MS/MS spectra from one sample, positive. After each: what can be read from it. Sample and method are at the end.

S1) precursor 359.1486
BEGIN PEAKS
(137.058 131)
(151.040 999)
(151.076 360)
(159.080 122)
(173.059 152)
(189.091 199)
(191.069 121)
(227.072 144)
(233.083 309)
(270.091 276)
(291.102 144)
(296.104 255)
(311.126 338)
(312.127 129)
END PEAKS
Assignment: Ion C20H23O6+, likely [M+H]+ of C20H22O6; structure open. Estimated probability 0.74. Retention time: 3.0 min.
Chance of each structure for C20H22O6 [M+H]+: COc1cc(C(=O)C2COC(c3ccc(O)c(OC)c3)C2C)ccc1O (18%); pinoresinol, COc1cc(C2OCC3C(c4ccc(O)c(OC)c4)OCC23)ccc1O (18%); something else (64%)

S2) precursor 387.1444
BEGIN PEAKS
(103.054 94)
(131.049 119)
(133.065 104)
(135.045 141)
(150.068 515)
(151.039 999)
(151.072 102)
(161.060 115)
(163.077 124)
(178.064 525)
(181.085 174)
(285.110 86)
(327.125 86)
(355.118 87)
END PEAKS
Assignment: Ion formula probably C21H23O7+. Estimated probability 0.69. Retention time: 3.0 min.

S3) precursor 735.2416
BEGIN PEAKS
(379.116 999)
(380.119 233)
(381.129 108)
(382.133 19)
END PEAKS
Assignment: Ion formula probably C40H40NaO12+. Estimated probability 0.76. Retention time: 3.0 min.

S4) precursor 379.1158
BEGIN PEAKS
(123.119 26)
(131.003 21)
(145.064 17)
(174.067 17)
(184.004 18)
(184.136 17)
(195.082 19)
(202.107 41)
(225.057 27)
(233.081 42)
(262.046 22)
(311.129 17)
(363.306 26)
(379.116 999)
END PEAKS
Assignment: Ion formula probably C20H20NaO6+. A better scan would help confirm this. Retention time: 3.0 min.

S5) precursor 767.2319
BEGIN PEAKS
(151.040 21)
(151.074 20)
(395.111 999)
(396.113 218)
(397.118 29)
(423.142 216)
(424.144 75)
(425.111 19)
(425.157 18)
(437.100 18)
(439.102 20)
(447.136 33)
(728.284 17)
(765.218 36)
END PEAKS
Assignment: Ion formula probably C40H40NaO14+. Estimated probability 0.76. Retention time: 3.1 min.

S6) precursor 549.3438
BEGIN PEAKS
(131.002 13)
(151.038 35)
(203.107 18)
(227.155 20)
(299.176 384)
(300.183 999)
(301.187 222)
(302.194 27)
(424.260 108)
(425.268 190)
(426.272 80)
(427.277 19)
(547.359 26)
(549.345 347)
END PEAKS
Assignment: Ion C32H45N4O4+, likely [M+H]+ of C32H44N4O4; structure open. A better scan would help confirm this. Estimated probability 0.89. Retention time: 3.1 min.

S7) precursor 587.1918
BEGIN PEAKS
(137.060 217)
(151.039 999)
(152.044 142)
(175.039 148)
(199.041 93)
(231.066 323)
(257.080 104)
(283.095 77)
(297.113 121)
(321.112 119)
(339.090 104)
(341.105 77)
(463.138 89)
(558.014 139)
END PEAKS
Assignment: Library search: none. Formula: undetermined. Small ions: 137.060 C8H9O2+. Retention time: 3.2 min.

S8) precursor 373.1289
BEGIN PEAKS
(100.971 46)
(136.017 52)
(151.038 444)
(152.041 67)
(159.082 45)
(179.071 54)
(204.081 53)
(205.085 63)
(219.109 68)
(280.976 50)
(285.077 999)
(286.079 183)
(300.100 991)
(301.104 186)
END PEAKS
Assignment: Ion formula probably C20H21O7+. This ion alone may not settle the call. Estimated probability 0.64. Retention time: 3.2 min.

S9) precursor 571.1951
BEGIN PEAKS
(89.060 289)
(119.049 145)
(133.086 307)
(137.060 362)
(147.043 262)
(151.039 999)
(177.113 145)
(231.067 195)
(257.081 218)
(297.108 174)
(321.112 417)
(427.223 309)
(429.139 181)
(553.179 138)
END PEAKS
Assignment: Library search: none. Formula: undetermined. Small ions: 89.060 C4H9O2+. Commonly read as 89.060 (polyethylene glycol unit), though other structures fit. Retention time: 3.3 min.

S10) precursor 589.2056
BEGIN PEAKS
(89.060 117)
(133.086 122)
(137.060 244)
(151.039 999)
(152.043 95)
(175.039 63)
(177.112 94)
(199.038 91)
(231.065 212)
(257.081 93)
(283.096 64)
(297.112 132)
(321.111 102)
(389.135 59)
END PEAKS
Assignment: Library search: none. Formula: undetermined. Small ions: 133.086 C6H13O3+, 89.060 C4H9O2+. Retention time: 3.3 min.

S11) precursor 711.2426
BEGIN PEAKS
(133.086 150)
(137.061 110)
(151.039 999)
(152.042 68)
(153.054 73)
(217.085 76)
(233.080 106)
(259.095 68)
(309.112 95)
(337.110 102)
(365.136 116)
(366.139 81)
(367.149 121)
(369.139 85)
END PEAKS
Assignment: Ion formula probably C40H39O12+. A better scan would help confirm this. Estimated probability 0.83. Retention time: 3.3 min.

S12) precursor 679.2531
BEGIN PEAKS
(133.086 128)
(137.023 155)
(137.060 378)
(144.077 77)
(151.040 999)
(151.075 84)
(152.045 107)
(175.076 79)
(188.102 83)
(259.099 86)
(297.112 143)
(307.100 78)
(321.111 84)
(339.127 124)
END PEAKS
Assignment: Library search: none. Formula: undetermined. Small ions: 144.077 C5H10N3O2+, 137.060 C8H9O2+, 137.023 C7H5O3+, 133.086 C6H13O3+. Retention time: 3.3 min.

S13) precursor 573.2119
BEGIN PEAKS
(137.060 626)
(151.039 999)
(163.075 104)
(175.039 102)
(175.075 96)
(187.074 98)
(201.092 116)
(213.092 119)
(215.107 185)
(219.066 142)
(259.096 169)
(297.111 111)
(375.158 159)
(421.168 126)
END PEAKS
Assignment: Ion formula probably C33H33O9+. Estimated probability 0.75. Retention time: 3.4 min.

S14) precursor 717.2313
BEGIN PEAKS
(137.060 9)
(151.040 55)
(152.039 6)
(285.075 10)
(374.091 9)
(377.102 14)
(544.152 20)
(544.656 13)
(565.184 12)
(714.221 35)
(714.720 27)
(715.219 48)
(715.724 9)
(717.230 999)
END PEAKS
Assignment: Ion formula C40H38NaO11+; adduct and structure open. This ion alone may not settle the call. Retention time: 3.5 min.

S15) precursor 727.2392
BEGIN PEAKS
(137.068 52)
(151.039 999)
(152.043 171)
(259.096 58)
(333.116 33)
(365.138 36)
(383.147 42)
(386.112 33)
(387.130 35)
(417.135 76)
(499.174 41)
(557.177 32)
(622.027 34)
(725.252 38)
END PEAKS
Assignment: Ion formula probably C40H39O13+. This ion alone may not settle the call. Estimated probability 0.53. Retention time: 3.6 min.

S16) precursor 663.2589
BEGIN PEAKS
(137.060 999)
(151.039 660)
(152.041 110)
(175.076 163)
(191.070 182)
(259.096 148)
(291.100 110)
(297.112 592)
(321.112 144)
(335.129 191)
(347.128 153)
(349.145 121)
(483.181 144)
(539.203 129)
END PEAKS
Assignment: Ion formula probably C40H39O9+. Estimated probability 0.59. Retention time: 3.6 min.

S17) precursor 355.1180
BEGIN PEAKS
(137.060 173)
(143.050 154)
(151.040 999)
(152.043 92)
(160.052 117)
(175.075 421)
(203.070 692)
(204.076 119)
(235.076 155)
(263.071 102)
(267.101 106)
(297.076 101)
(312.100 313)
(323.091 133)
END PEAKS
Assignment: Ion C20H19O6+, likely [M+H]+ of C20H18O6; structure open. Estimated probability 0.86. Retention time: 3.6 min.
Chance of each structure for C20H18O6 [M+H]+: Preussidone, COc1cc(C2=CC(=O)C(C)(c3ccc(O)c(OC)c3)C2=O)ccc1O (19%); COc1cc(C2Oc3c(OC)cc(C=CC=O)cc3C2C=O)ccc1O (8%); COc1cc(C=C(C=O)C(C=O)=Cc2ccc(O)c(OC)c2)ccc1O (5%); COc1cc(-c2oc(-c3ccc(O)c(OC)c3)c(C=O)c2C)ccc1O (in silico) (3%); something else (65%)

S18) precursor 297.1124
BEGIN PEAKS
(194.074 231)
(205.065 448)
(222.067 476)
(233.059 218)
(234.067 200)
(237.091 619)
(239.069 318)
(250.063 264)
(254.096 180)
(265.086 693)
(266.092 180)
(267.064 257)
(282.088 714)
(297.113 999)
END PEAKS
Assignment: Ion C18H17O4+, likely [M+H]+ of C18H16O4; structure open. Estimated probability 0.78. Retention time: 3.7 min.
Chance of each structure for C18H16O4 [M+H]+: 5-(4-hydroxy-3-methoxyphenyl)-3-methoxynaphthalen-2-ol, COc1cc(-c2cccc3cc(O)c(OC)cc23)ccc1O (37%); Dehydroxymethylailanthoidol, C=Cc1cc(OC)c2oc(-c3ccc(O)c(OC)c3)cc2c1 (11%); 8-(4-hydroxy-3-methoxyphenyl)-3-methoxynaphthalen-2-ol, COc1cc(-c2cccc3cc(OC)c(O)cc23)ccc1O (9%); COc1ccc(C=Cc2cc(OC)c3ccoc3c2)cc1O (5%); COc1ccc(C=Cc2cc(OC)c3occc3c2)cc1O (5%); something else (33%)

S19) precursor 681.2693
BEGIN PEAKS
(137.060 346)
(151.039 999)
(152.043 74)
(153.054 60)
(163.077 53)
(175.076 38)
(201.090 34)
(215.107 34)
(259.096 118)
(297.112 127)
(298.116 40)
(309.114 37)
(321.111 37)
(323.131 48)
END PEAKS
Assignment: Tentatively Ramonanin B, (rel)-, C=C1C(c2ccc(O)c(OC)c2)OC(c2ccc(O)c(OC)c2)C12CCC1=C(C2)C(c2ccc(O)c(OC)c2)OC1c1ccc(O)c(OC)c1 (C40H40O10, [M+H]+). Estimated probability 0.68. Retention time: 3.7 min.
Chance of each structure for C40H40O10 [M+H]+: Ramonanin B, (rel)-, C=C1C(c2ccc(O)c(OC)c2)OC(c2ccc(O)c(OC)c2)C12CCC1=C(C2)C(c2ccc(O)c(OC)c2)OC1c1ccc(O)c(OC)c1 (68%); something else (32%)

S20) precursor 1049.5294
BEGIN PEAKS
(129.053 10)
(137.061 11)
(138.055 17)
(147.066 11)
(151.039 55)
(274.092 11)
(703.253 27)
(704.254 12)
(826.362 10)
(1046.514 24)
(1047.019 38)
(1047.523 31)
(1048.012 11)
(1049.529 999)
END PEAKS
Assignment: Ion formula C52H82NaO20+; adduct and structure open. This ion alone may not settle the call. Retention time: 3.7 min.

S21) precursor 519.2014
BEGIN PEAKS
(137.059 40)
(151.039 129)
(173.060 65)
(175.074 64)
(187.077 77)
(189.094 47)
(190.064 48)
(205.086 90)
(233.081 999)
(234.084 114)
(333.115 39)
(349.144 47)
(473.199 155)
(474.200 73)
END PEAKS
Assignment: Ion formula probably C30H31O8+. Estimated probability 0.89. Retention time: 3.8 min.

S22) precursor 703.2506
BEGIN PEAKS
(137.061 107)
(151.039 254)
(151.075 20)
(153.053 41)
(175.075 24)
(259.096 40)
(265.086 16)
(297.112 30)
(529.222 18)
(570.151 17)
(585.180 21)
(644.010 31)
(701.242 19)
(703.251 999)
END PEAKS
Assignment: Tentatively Ramonanin B, (rel)-, C=C1C(c2ccc(O)c(OC)c2)OC(c2ccc(O)c(OC)c2)C12CCC1=C(C2)C(c2ccc(O)c(OC)c2)OC1c1ccc(O)c(OC)c1 (C40H40O10, [M+Na]+). Estimated probability 0.53. Retention time: 3.8 min.
Chance of each structure for C40H40O10 [M+Na]+: Ramonanin B, (rel)-, C=C1C(c2ccc(O)c(OC)c2)OC(c2ccc(O)c(OC)c2)C12CCC1=C(C2)C(c2ccc(O)c(OC)c2)OC1c1ccc(O)c(OC)c1 (53%); something else (47%)

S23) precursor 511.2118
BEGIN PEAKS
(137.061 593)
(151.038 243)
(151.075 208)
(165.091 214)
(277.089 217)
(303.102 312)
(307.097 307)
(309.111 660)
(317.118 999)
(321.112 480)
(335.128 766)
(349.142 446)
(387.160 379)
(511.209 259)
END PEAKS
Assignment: Reads as calcium adduct ion (CaC18H39N4O8S+). Estimated probability 0.65. Retention time: 3.8 min.

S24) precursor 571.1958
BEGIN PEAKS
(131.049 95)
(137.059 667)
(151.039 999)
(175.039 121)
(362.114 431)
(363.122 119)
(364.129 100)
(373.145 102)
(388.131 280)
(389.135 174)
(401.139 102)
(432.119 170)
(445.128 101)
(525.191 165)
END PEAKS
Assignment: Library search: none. Formula candidates: C25H35N2O11S+ 0.23. Precursor loses CH2O2 to 525.191. Retention time: 3.9 min.

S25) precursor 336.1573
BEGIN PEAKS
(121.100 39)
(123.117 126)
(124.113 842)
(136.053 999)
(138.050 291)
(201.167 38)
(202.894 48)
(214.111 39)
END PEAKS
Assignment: Ion formula probably C15H27ClNO5+. Estimated probability 0.50. Retention time: 4.0 min.
Chance of each structure for C15H26ClNO5 [M+H]+: CC1(C)CC(OC(=O)CCC(=O)O)CC(C)(C)N1OCCCl (in silico) (15%); something else (85%)

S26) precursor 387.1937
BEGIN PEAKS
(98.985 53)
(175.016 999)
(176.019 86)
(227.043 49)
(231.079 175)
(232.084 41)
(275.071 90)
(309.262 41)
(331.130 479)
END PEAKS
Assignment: Ion formula probably C19H32O6P+. Estimated probability 0.66. Retention time: 4.0 min.
Chance of each structure for C19H31O6P [M+H]+: CC(C)(C)c1ccc(OP2(=O)OCC(CO)(CO)CO2)c(C(C)(C)C)c1 (in silico) (18%); something else (82%)

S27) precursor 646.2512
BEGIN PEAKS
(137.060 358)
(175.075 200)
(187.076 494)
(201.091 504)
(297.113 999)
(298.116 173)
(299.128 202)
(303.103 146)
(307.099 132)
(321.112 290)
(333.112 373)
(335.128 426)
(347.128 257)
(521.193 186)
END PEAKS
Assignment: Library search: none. Formula: undetermined. Small ions: 137.060 C8H9O2+. Retention time: 4.2 min.

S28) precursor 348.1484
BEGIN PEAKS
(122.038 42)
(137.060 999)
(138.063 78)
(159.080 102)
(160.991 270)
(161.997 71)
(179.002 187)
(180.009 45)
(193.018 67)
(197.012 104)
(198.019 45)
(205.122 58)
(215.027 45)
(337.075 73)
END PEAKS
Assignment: Reads as calcium adduct ion (CaC17H26NO4+). Estimated probability 0.52. Retention time: 4.2 min.

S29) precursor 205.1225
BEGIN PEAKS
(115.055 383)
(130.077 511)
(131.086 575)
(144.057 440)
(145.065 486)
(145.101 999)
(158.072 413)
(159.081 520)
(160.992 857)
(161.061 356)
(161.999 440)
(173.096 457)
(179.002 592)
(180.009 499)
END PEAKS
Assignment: Ion formula probably C13H17O2+. Estimated probability 0.89. Retention time: 4.2 min.
